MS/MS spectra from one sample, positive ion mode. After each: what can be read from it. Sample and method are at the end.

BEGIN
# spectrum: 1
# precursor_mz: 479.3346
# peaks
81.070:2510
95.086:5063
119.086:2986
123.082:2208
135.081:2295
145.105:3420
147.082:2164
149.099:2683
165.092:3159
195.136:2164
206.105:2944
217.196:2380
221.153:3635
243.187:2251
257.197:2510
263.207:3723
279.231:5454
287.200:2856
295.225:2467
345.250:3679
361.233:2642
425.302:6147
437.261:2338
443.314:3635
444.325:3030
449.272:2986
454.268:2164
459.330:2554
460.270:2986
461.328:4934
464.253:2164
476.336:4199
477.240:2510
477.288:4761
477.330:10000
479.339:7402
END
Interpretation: Losses from the precursor: HF to 459.330, 2 H2O to 443.314, 3 H2O to 425.302. Low-mass fragments fit 81.070 C6H9+. RT 6.6 min.

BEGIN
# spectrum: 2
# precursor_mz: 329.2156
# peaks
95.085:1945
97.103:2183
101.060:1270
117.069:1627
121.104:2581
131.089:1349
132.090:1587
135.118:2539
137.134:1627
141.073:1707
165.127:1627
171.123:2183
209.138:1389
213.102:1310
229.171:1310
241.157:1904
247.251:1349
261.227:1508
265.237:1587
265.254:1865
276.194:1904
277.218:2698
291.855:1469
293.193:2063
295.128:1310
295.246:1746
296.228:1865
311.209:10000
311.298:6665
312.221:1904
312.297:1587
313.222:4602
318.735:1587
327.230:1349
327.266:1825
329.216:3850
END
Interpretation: Losses from the precursor: 2 H2O to 293.193. Low-mass fragments fit 137.134 C10H17+, 135.118 C10H15+, 97.103 C7H13+. RT 6.6 min.

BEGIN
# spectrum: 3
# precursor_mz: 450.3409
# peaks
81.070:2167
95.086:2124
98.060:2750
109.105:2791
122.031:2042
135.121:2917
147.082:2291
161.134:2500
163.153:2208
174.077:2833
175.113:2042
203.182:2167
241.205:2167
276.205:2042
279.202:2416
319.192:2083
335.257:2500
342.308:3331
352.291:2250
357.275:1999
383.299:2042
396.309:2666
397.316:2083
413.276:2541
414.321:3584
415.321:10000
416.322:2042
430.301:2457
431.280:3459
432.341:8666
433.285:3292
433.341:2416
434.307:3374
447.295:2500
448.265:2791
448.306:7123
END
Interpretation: Losses from the precursor: 2 H2O to 414.321, 3 H2O to 396.309. Low-mass fragments fit 161.134 C12H17+, 95.086 C7H11+, 81.070 C6H9+. RT 6.6 min.

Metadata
Source: Mus musculus
MS platform: maXis
Study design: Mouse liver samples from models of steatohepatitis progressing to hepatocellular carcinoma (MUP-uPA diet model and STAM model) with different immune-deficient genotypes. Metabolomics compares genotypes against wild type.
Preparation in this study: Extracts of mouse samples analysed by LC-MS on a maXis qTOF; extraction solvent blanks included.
Model: MUP-uPA
Genotype: Cd8a knockout
Study: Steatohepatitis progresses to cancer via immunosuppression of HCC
